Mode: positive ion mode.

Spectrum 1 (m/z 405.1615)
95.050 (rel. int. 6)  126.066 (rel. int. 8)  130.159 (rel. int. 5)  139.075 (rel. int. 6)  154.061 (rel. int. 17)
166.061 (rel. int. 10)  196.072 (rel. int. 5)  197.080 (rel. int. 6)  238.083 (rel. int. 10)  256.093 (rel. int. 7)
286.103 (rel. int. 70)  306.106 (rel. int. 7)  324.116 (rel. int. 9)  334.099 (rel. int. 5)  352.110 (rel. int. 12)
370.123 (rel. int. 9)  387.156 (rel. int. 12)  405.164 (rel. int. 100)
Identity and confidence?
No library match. Formula candidates: C15H25N4O9+ 0.24. Small ions: 154.061 C6H8N3O2+, 130.159 C8H20N+, 126.066 C5H8N3O+, 95.050 C6H7O+. Elutes at 3.0 min.

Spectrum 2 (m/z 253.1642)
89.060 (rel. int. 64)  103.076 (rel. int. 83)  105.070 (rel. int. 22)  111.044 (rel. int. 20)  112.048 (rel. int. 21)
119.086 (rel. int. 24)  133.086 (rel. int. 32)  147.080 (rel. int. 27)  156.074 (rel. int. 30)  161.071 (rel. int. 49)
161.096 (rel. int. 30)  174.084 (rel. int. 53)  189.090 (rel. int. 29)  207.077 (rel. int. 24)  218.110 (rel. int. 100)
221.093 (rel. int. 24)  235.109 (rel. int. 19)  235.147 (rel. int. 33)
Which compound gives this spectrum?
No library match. No confident formula. Small ions: 133.086 C6H13O3+, 105.070 C8H9+, 103.076 C5H11O2+, 89.060 C4H9O2+. Elutes at 3.3 min.

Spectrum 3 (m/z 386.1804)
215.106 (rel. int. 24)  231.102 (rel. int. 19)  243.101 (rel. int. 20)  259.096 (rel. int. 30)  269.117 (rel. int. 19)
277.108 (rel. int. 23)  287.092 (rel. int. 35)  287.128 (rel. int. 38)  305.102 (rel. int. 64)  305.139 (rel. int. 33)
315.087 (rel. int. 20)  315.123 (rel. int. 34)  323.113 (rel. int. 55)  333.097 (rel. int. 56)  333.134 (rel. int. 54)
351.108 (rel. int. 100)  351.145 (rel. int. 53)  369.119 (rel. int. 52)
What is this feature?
Likely formula C18H24O8 ([M+NH4]+, ion C18H28NO8+). Confidence 0.98. Elutes at 3.2 min.
Fragment ions: 243.101 C15H15O3+; 259.096 C15H15O4+; 269.117 C17H17O3+; 277.108 C15H17O5+; 287.092 C16H15O5+; 287.128 C17H19O4+; 305.102 C16H17O6+; 305.139 C17H21O5+; 315.123 C18H19O5+; 323.113 C16H19O7+; 333.134 C18H21O6+; 351.145 C18H23O7+

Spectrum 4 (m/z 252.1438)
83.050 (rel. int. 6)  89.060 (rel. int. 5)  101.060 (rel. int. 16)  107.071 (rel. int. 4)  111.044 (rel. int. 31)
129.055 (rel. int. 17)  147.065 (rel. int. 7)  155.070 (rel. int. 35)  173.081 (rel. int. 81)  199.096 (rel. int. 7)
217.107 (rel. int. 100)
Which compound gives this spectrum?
[M+NH4]+ of C10H18O6; best candidate, uncertain: 6-[2-(2-hydroxyethoxy)ethoxy]-6-oxohexanoic acid, O=C(O)CCCCC(=O)OCCOCCO. Confidence 0.64. Elutes at 3.5 min.
Candidates for C10H18O6 [M+NH4]+, with the chance of each: 6-[2-(2-hydroxyethoxy)ethoxy]-6-oxohexanoic acid, O=C(O)CCCCC(=O)OCCOCCO 0.64; bis(2-hydroxyethyl) hexanedioate, O=C(CCCCC(=O)OCCO)OCCO 0.15; other 0.21
Fragment ions: 83.050 C5H7O+; 89.060 C4H9O2+; 101.060 C5H9O2+; 107.071 C4H11O3+; 111.044 C6H7O2+; 129.055 C6H9O3+; 147.065 C6H11O4+; 155.070 C8H11O3+; 173.081 C8H13O4+; 199.096 C10H15O4+; 217.107 C10H17O5+

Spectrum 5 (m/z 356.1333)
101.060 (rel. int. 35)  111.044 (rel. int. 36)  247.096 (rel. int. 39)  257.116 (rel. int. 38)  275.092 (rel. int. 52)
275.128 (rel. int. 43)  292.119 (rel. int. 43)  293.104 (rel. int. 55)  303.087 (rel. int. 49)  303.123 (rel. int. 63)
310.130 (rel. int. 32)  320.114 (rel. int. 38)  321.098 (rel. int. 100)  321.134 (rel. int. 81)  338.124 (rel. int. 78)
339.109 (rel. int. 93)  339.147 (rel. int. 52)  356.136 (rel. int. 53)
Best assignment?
Tentative composition C16H22NO8+. Confidence 0.75. Elutes at 3.1 min.
Fragment ions: 101.060 C5H9O2+; 111.044 C6H7O2+; 247.096 C14H15O4+; 275.092 C15H15O5+; 292.119 C15H18NO5+; 303.087 C16H15O6+; 321.098 C16H17O7+; 338.124 C16H20NO7+; 356.136 C16H22NO8+ precursor

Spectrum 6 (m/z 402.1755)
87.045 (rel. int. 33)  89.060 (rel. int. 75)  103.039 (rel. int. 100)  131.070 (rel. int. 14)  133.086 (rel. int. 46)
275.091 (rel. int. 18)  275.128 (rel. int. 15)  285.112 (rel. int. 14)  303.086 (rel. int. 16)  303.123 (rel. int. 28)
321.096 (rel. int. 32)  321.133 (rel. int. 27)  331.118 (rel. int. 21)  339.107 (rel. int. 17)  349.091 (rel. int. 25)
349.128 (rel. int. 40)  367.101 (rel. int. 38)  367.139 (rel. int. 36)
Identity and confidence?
Tentative composition C18H28NO9+. Confidence 0.60. Elutes at 3.4 min.
Fragment ions: 87.045 C4H7O2+; 89.060 C4H9O2+; 103.039 C4H7O3+; 131.070 C6H11O3+; 133.086 C6H13O3+; 275.091 C15H15O5+; 275.128 C16H19O4+; 285.112 C17H17O4+; 303.086 C16H15O6+; 303.123 C17H19O5+; 321.096 C16H17O7+; 321.133 C17H21O6+; 331.118 C18H19O6+; 339.107 C16H19O8+; 349.128 C18H21O7+; 367.139 C18H23O8+

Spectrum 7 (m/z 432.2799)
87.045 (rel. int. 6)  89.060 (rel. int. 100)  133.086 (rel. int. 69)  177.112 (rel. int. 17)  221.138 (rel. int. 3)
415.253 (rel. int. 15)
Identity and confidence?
[M+NH4]+ of C18H38O10, probably Nonaethylene glycol, OCCOCCOCCOCCOCCOCCOCCOCCOCCO. Class: Organooxygen compounds. Confidence 0.88. Elutes at 3.8 min.
Candidates for C18H38O10 [M+NH4]+, with the chance of each: Nonaethylene glycol, OCCOCCOCCOCCOCCOCCOCCOCCOCCO 0.88; other 0.12
Fragment ions: 87.045 C4H7O2+; 89.060 C4H9O2+ (*CCOCCO); 133.086 C6H13O3+ (*CCOCCOCCO); 177.112 C8H17O4+ (*CCOCCOCCOCCO); 415.253 C18H39O10+

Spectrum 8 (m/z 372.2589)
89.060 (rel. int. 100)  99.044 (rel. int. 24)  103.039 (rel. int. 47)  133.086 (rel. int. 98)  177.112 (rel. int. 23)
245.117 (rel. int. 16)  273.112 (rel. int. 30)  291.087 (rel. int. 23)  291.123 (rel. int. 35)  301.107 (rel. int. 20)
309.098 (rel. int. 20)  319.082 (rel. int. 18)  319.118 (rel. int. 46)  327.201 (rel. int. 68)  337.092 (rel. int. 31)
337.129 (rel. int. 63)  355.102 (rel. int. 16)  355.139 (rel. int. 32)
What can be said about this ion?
Tentative composition C16H38NO8+. This scan alone may not settle the call. Much of the strong signal is not assigned to this ion. Elutes at 3.3 min.

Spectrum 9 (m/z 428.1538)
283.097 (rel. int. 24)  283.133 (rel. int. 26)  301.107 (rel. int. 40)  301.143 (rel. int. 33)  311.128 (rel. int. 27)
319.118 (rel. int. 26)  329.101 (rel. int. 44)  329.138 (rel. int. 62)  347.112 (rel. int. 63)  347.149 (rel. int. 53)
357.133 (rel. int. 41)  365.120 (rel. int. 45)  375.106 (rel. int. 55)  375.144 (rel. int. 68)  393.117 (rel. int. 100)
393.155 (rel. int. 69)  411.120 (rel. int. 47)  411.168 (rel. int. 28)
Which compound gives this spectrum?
Likely formula C19H22O10 ([M+NH4]+, ion C19H26NO10+). Elutes at 3.9 min.

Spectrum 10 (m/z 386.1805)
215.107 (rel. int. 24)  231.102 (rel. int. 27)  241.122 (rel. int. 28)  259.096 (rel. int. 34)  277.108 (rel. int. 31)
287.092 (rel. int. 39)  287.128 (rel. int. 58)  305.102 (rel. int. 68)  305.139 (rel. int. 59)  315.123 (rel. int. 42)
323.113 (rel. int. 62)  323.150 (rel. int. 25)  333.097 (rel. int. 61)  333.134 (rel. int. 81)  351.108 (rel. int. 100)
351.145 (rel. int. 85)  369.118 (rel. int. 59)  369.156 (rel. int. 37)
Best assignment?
Likely formula C18H24O8 ([M+NH4]+, ion C18H28NO8+). Confidence 0.99. Elutes at 3.5 min.
Fragment ions: 241.122 C16H17O2+; 259.096 C15H15O4+; 277.108 C15H17O5+; 287.092 C16H15O5+; 287.128 C17H19O4+; 305.102 C16H17O6+; 305.139 C17H21O5+; 315.123 C18H19O5+; 323.113 C16H19O7+; 323.150 C17H23O6+; 333.134 C18H21O6+; 351.145 C18H23O7+; 369.156 C18H25O8+

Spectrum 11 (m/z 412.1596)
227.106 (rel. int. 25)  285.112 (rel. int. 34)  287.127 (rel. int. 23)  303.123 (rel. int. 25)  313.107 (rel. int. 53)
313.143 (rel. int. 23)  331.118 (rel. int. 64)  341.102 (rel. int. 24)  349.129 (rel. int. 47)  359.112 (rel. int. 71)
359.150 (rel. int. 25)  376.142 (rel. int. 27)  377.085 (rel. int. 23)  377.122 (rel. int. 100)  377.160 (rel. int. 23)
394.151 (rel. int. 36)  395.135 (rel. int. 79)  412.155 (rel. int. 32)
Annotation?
Ion formula C19H26NO9+; adduct and structure open. Confidence 0.99. Elutes at 3.2 min.
Fragment ions: 227.106 C15H15O2+; 285.112 C17H17O4+; 287.127 C17H19O4+; 303.123 C17H19O5+; 313.107 C18H17O5+; 331.118 C18H19O6+; 341.102 C19H17O6+; 349.129 C18H21O7+; 359.112 C19H19O7+; 394.151 C19H24NO8+; 395.135 C19H23O9+

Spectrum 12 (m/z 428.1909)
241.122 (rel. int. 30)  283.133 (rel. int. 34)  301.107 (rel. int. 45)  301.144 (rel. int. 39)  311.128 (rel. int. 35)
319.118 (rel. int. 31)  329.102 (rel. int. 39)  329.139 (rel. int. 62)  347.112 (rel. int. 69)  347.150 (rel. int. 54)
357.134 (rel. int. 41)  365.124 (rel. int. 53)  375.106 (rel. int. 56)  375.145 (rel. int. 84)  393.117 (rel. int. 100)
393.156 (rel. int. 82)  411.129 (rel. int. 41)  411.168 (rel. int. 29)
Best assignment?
Likely formula C20H26O9 ([M+NH4]+, ion C20H30NO9+). Confidence 0.96. Elutes at 3.9 min.
Fragment ions: 283.133 C18H19O3+; 301.107 C17H17O5+; 301.144 C18H21O4+; 311.128 C19H19O4+; 319.118 C17H19O6+; 329.102 C18H17O6+; 329.139 C19H21O5+; 347.112 C18H19O7+; 347.150 C19H23O6+; 357.134 C20H21O6+; 365.124 C18H21O8+; 375.145 C20H23O7+

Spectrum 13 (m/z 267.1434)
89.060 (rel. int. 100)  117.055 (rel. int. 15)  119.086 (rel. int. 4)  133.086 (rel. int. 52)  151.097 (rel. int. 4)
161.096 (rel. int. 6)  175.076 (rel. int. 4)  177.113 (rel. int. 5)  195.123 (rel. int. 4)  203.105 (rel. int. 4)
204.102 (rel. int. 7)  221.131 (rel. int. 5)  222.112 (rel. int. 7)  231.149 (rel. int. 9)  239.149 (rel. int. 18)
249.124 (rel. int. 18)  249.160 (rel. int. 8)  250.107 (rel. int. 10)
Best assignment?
Likely formula C11H22O7 ([M+H]+, ion C11H23O7+). Confidence 0.79. Elutes at 3.2 min.
Fragment ions: 89.060 C4H9O2+; 117.055 C5H9O3+; 133.086 C6H13O3+; 151.097 C6H15O4+; 177.113 C8H17O4+; 239.149 C10H23O6+

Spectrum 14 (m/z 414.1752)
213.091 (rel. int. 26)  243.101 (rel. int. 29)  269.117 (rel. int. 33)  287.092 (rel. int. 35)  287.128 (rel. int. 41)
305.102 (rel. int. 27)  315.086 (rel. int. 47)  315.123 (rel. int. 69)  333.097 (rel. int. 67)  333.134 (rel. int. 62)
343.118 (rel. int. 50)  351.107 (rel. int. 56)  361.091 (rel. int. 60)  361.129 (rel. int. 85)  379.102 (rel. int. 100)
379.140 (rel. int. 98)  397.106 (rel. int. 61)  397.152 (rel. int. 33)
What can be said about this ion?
Likely formula C19H24O9 ([M+NH4]+, ion C19H28NO9+). Confidence 0.97. Elutes at 3.1 min.
Fragment ions: 213.091 C14H13O2+; 269.117 C17H17O3+; 287.092 C16H15O5+; 287.128 C17H19O4+; 305.102 C16H17O6+; 315.086 C17H15O6+; 315.123 C18H19O5+; 333.097 C17H17O7+; 333.134 C18H21O6+; 343.118 C19H19O6+; 351.107 C17H19O8+; 361.129 C19H21O7+; 379.140 C19H23O8+

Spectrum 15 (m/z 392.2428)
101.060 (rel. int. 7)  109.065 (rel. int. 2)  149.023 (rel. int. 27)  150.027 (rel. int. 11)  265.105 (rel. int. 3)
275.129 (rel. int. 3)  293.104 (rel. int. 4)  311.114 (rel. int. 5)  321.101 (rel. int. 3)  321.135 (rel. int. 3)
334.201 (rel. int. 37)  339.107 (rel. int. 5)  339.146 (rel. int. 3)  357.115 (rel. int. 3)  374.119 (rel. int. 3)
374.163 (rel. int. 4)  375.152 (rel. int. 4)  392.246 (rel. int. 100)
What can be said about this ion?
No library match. No confident formula. Small ions: 109.065 C7H9O+, 101.060 C5H9O2+. Elutes at 3.9 min.

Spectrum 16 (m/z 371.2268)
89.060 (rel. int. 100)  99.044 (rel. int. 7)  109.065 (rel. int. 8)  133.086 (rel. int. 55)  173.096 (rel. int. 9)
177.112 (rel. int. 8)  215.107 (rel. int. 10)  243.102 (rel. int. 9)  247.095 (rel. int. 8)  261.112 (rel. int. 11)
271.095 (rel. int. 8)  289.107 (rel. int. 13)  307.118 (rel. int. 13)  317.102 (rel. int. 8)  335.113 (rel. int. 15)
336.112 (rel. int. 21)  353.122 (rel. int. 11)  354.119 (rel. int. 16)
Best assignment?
[M+H]+ of C16H34O9; best candidate, uncertain: Octaethylene glycol, OCCOCCOCCOCCOCCOCCOCCOCCO. Confidence 0.63. Elutes at 3.5 min.
Candidates for C16H34O9 [M+H]+, with the chance of each: Octaethylene glycol, OCCOCCOCCOCCOCCOCCOCCOCCO 0.63; other 0.37
Fragment ions: 89.060 C4H9O2+; 99.044 C5H7O2+; 109.065 C7H9O+; 133.086 C6H13O3+; 173.096 C12H13O+; 177.112 C8H17O4+

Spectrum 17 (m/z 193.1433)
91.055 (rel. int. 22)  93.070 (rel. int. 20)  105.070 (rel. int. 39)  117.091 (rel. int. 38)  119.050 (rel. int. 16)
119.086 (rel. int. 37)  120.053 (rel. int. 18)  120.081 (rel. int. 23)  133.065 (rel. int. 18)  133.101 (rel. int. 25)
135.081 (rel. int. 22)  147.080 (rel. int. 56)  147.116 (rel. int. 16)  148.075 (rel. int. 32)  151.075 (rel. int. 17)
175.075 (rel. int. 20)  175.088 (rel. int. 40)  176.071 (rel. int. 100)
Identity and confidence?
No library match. No confident formula. Small ions: 120.081 C8H10N+, 117.091 C6H13O2+. Elutes at 3.4 min.

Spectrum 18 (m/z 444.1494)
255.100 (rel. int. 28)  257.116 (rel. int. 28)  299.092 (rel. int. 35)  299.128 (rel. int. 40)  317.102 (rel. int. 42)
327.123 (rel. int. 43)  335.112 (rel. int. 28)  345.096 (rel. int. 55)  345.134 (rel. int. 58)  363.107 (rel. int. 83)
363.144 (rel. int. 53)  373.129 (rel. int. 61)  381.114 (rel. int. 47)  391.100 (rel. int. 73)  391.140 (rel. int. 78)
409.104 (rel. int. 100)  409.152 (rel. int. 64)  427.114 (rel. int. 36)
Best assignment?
Ion formula C19H26NO11+; adduct and structure open. This scan alone may not settle the call. Elutes at 3.2 min.

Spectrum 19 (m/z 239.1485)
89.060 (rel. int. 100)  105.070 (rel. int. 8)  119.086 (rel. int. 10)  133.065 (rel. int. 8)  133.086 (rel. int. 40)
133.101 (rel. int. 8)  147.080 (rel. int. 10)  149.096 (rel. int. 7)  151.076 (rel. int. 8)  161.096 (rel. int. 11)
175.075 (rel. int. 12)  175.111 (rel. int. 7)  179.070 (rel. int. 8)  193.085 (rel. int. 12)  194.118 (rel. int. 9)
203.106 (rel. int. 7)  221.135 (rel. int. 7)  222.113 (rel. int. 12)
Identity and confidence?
Tentatively pentaethylene glycol, OCCOCCOCCOCCOCCO or a related isomer (C10H22O6, [M+H]+). Confidence 0.58. Elutes at 3.2 min.
Candidates for C10H22O6 [M+H]+, with the chance of each: pentaethylene glycol, OCCOCCOCCOCCOCCO 0.43; other 0.57
Fragment ions: 89.060 C4H9O2+; 105.070 C8H9+; 119.086 C9H11+; 133.086 C6H13O3+; 149.096 C10H13O+; 151.076 C9H11O2+

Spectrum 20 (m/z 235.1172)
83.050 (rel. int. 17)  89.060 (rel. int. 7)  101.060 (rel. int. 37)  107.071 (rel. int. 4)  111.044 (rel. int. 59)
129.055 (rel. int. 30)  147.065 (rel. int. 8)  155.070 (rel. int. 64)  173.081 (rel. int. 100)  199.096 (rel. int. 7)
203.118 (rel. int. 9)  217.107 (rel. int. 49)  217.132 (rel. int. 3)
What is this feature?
[M+H]+ of C10H18O6; best candidate, uncertain: 6-[2-(2-hydroxyethoxy)ethoxy]-6-oxohexanoic acid, O=C(O)CCCCC(=O)OCCOCCO. Class: Hydroxy acids and derivatives. Confidence 0.53. Elutes at 3.5 min.
Candidates for C10H18O6 [M+H]+, with the chance of each: 6-[2-(2-hydroxyethoxy)ethoxy]-6-oxohexanoic acid, O=C(O)CCCCC(=O)OCCOCCO 0.53; bis(2-hydroxyethyl) hexanedioate, O=C(CCCCC(=O)OCCO)OCCO 0.18; other 0.29
Fragment ions: 83.050 C5H7O+; 89.060 C4H9O2+; 101.060 C5H9O2+; 111.044 C6H7O2+; 129.055 C6H9O3+; 147.065 C6H11O4+; 155.070 C8H11O3+; 173.081 C8H13O4+; 199.096 C10H15O4+; 217.107 C10H17O5+

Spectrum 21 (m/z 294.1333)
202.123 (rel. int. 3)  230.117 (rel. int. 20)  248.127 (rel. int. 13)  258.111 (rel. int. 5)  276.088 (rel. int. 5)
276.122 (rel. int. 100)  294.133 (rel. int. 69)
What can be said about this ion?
Likely formula C15H19NO5 ([M+H]+, ion C15H20NO5+). Elutes at 3.5 min.

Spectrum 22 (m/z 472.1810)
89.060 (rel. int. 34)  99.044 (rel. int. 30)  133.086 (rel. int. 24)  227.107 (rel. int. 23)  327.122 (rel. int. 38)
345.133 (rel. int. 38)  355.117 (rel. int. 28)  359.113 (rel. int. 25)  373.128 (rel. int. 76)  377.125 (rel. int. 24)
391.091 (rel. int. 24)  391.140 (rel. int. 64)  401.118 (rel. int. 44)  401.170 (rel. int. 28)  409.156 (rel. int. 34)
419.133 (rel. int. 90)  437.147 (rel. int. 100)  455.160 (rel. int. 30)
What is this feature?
Likely formula C21H26O11 ([M+NH4]+, ion C21H30NO11+). Confidence 0.93. Elutes at 3.7 min.
Fragment ions: 89.060 C4H9O2+; 99.044 C5H7O2+; 133.086 C6H13O3+; 227.107 C15H15O2+; 327.122 C19H19O5+; 345.133 C19H21O6+; 359.113 C19H19O7+; 373.128 C20H21O7+; 377.125 C19H21O8+; 391.140 C20H23O8+

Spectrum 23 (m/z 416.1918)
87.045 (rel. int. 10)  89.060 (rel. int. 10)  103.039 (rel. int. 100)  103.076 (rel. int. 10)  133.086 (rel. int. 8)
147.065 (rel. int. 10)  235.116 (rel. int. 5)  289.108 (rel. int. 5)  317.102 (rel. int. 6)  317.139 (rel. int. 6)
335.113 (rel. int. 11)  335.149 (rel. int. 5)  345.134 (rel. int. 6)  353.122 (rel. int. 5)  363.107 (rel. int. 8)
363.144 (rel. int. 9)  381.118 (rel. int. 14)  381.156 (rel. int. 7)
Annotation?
Tentative composition C19H30NO9+. Confidence 0.62. Elutes at 3.8 min.
Fragment ions: 87.045 C4H7O2+; 89.060 C4H9O2+; 103.039 C4H7O3+; 103.076 C5H11O2+; 133.086 C6H13O3+; 147.065 C6H11O4+; 289.108 C16H17O5+; 317.102 C17H17O6+; 317.139 C18H21O5+; 335.113 C17H19O7+; 335.149 C18H23O6+; 345.134 C19H21O6+; 363.144 C19H23O7+

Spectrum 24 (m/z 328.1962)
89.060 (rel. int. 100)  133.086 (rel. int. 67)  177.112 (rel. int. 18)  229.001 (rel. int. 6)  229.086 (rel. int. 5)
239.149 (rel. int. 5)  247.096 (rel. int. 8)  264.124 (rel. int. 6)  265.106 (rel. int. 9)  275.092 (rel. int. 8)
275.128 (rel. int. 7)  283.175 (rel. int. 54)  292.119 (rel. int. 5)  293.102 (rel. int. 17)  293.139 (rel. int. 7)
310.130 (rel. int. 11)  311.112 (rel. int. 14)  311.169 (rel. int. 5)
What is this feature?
[M+NH4]+ of C13H26O8, probably O=COCCOCCOCCOCCOCCOCCO. Confidence 0.70. Elutes at 3.5 min.
Candidates for C13H26O8 [M+NH4]+, with the chance of each: O=COCCOCCOCCOCCOCCOCCO 0.70; other 0.30
Fragment ions: 89.060 C4H9O2+ (*CCOCCO); 133.086 C6H13O3+ (*CCOCCOCCO); 177.112 C8H17O4+ (*CCOCCOCCOCCO); 239.149 C10H23O6+; 283.175 C12H27O7+

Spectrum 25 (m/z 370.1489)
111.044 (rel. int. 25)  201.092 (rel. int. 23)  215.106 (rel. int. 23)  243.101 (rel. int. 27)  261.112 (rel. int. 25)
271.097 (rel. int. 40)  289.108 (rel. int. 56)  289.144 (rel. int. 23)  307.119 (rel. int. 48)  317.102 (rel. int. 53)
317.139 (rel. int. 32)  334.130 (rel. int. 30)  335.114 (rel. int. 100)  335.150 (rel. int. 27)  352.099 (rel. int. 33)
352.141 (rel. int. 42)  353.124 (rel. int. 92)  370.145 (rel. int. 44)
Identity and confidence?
Ion formula C17H24NO8+; adduct and structure open. Confidence 1.00. Elutes at 3.0 min.
Fragment ions: 111.044 C6H7O2+; 201.092 C13H13O2+; 243.101 C15H15O3+; 261.112 C15H17O4+; 271.097 C16H15O4+; 289.108 C16H17O5+; 307.119 C16H19O6+; 317.102 C17H17O6+; 334.130 C17H20NO6+; 353.124 C17H21O8+

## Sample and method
Source given for the study: environmental samples
Instrument: Q Exactive
Study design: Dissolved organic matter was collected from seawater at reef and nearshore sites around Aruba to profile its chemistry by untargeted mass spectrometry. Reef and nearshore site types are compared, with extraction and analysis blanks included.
Sample: setting: reef; method: C18 reverse phase, Q Exactive; material: seawater dissolved organic matter; extract: solid phase extraction (PPL), methanol elution; depth (m): 10
Data set: DOM samples from Aruba 2019
MassIVE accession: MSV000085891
